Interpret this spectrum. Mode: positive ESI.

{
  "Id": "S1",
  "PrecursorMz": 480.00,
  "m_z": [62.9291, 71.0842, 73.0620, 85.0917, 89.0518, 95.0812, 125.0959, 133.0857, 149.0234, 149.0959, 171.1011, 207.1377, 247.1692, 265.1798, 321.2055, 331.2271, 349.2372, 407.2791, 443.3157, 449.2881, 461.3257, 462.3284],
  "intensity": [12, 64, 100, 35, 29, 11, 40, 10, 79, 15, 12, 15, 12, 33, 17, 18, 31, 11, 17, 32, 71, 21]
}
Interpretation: Low-mass fragments fit 149.0959 C10H13O+, 133.0857 C6H13O3+, 125.0959 C8H13O+. No formula scored well. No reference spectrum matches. RT = 836 s

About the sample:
Species named by the depositors: Water
Study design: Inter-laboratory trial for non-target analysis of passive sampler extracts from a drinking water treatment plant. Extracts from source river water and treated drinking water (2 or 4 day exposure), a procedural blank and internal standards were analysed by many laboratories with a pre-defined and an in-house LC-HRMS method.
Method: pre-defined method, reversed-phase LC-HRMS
Material: drinking water passive sampler extract
Repository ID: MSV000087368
